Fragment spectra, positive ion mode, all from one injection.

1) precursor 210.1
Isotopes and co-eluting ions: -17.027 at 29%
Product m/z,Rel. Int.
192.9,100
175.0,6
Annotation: Reads as inorganic or metal-containing ion. This scan alone may not settle the call. (p = 0.78). Retention time: 8.6 min. Collision energy 35.

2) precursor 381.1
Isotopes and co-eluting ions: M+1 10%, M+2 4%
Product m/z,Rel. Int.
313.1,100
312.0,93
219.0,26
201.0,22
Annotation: Reads as inorganic or metal-containing ion. This scan alone may not settle the call. (p = 0.78). Retention time: 6.7 min. Collision energy 35.

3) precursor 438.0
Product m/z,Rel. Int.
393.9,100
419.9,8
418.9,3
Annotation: Reads as inorganic or metal-containing ion. This scan alone may not settle the call. (p = 0.78). Retention time: 7.7 min. Collision energy 35.

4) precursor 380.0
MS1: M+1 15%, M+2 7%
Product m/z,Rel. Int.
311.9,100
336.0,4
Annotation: Reads as inorganic or metal-containing ion. This scan alone may not settle the call. (p = 0.78). Retention time: 9.1 min. Collision energy 35.

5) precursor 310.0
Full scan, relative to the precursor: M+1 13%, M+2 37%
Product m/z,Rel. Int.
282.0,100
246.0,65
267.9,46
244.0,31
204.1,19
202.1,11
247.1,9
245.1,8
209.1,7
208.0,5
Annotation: Reads as inorganic or metal-containing ion. This scan alone may not settle the call. (p = 0.78). Retention time: 5.7 min. Collision energy 35.

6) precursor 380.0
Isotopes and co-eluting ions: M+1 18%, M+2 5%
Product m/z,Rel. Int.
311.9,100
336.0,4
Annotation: Reads as inorganic or metal-containing ion. This scan alone may not settle the call. (p = 0.78). Retention time: 9.2 min. Collision energy 35.

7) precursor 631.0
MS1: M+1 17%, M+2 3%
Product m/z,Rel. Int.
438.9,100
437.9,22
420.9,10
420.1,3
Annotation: Reads as inorganic or metal-containing ion. (p = 0.65). Retention time: 7.8 min. Collision energy 35.

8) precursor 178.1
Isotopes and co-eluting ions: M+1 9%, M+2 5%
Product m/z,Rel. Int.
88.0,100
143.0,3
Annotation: Ion formula probably C6H12NO3S+. This scan alone may not settle the call. (p = 0.88). Retention time: 6.9 min. Collision energy 35.

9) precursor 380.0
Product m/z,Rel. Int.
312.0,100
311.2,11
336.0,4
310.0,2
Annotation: Reads as inorganic or metal-containing ion. This scan alone may not settle the call. (p = 0.78). Retention time: 7.5 min. Collision energy 35.

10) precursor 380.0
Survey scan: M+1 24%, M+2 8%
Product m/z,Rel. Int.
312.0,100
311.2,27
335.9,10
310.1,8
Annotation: Reads as inorganic or metal-containing ion. This scan alone may not settle the call. (p = 0.78). Retention time: 8.9 min. Collision energy 35.

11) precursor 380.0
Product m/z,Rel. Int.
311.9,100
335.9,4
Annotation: Reads as inorganic or metal-containing ion. This scan alone may not settle the call. (p = 0.78). Retention time: 7.5 min. Collision energy 35.

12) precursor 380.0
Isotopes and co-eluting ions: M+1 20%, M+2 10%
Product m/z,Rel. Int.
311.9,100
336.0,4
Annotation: Reads as inorganic or metal-containing ion. This scan alone may not settle the call. (p = 0.78). Retention time: 9.1 min. Collision energy 35.

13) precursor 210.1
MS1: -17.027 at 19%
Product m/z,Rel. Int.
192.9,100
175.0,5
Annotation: Reads as inorganic or metal-containing ion. This scan alone may not settle the call. (p = 0.78). Retention time: 8.6 min. Collision energy 35.

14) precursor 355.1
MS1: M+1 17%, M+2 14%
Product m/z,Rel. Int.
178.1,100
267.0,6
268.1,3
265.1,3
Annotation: Tentatively 2-amino-3-prop-2-enylsulfinylpropanoic acid, C=CC[S+]([O-])CC(N)C(=O)O (C6H11NO3S, [2M+H]+). This ion alone may not settle the call. (p = 0.57). Retention time: 7.0 min. Collision energy 35.

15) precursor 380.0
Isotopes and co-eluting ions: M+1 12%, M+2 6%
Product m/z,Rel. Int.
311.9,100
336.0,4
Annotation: Reads as inorganic or metal-containing ion. This scan alone may not settle the call. (p = 0.78). Retention time: 9.2 min. Collision energy 35.

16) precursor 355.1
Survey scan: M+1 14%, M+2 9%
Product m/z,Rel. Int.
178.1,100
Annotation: Tentatively 2-amino-3-prop-2-enylsulfinylpropanoic acid, C=CC[S+]([O-])CC(N)C(=O)O (C6H11NO3S, [2M+H]+). This ion alone may not settle the call. (p = 0.57). Retention time: 6.9 min. Collision energy 35.

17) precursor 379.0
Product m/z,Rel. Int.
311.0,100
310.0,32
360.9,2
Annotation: Reads as inorganic or metal-containing ion. This scan alone may not settle the call. (p = 0.78). Retention time: 9.4 min. Collision energy 35.

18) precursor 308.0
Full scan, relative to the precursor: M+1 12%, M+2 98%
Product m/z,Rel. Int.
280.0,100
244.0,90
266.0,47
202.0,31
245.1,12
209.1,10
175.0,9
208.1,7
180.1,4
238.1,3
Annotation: Reads as inorganic or metal-containing ion. This scan alone may not settle the call. (p = 0.78). Retention time: 5.1 min. Collision energy 35.

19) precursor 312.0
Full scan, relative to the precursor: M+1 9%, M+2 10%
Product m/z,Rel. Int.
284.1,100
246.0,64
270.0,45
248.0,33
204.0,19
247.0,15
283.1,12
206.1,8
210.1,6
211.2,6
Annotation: Reads as inorganic or metal-containing ion. This scan alone may not settle the call. (p = 0.78). Retention time: 5.5 min. Collision energy 35.

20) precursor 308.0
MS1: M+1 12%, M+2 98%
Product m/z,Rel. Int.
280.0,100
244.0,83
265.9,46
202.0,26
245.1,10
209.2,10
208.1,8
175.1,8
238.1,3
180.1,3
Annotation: Reads as inorganic or metal-containing ion. This scan alone may not settle the call. (p = 0.78). Retention time: 6.1 min. Collision energy 35.

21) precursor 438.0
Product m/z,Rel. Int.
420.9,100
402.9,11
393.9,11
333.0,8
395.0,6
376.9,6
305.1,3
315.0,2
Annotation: Reads as inorganic or metal-containing ion. This scan alone may not settle the call. (p = 0.78). Retention time: 9.3 min. Collision energy 35.

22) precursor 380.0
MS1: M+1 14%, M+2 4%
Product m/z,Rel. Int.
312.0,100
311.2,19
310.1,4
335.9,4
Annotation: Reads as inorganic or metal-containing ion. This scan alone may not settle the call. (p = 0.78). Retention time: 9.3 min. Collision energy 35.

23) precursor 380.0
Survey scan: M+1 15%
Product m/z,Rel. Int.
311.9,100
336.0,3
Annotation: Reads as inorganic or metal-containing ion. This scan alone may not settle the call. (p = 0.78). Retention time: 7.4 min. Collision energy 35.

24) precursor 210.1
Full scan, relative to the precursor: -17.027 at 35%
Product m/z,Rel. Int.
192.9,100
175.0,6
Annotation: Reads as inorganic or metal-containing ion. This scan alone may not settle the call. (p = 0.78). Retention time: 8.4 min. Collision energy 35.

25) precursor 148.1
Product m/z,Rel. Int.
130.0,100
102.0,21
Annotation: Ion formula probably C5H10NO4+. Retention time: 6.3 min. Collision energy 35.

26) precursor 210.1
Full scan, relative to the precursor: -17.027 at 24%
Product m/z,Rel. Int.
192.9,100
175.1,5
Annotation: Reads as inorganic or metal-containing ion. This scan alone may not settle the call. (p = 0.78). Retention time: 8.5 min. Collision energy 35.

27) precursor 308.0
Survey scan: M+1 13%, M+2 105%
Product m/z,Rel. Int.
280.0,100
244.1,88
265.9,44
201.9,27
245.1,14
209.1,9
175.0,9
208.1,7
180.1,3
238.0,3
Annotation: Reads as inorganic or metal-containing ion. This scan alone may not settle the call. (p = 0.78). Retention time: 5.7 min. Collision energy 35.

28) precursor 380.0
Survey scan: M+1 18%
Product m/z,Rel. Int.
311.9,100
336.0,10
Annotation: Reads as inorganic or metal-containing ion. This scan alone may not settle the call. (p = 0.78). Retention time: 7.5 min. Collision energy 35.

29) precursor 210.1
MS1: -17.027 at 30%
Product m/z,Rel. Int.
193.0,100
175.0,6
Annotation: Reads as inorganic or metal-containing ion. This scan alone may not settle the call. (p = 0.78). Retention time: 8.4 min. Collision energy 35.

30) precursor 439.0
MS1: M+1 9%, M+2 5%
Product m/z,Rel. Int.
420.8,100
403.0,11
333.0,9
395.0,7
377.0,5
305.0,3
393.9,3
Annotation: Reads as inorganic or metal-containing ion. This scan alone may not settle the call. (p = 0.78). Retention time: 7.7 min. Collision energy 35.

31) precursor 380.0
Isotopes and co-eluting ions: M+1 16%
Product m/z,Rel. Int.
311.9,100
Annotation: Reads as inorganic or metal-containing ion. This scan alone may not settle the call. (p = 0.78). Retention time: 7.4 min. Collision energy 35.

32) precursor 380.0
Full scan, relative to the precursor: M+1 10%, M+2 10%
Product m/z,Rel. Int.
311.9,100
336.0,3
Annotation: Reads as inorganic or metal-containing ion. This scan alone may not settle the call. (p = 0.78). Retention time: 9.4 min. Collision energy 35.

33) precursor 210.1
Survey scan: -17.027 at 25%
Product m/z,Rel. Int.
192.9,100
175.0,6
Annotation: Reads as inorganic or metal-containing ion. This scan alone may not settle the call. (p = 0.78). Retention time: 8.4 min. Collision energy 35.

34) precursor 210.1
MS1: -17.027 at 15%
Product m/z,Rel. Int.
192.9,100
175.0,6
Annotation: Reads as inorganic or metal-containing ion. (p = 0.80). Retention time: 8.5 min. Collision energy 35.

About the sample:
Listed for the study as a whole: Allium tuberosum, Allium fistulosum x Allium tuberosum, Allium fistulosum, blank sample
Instrument: LTQ-FT (Thermo Fisher Scientific)
Sample metadata: cultivar: Kinumidori; organism: Allium tuberosum; tissue: leaf
Project: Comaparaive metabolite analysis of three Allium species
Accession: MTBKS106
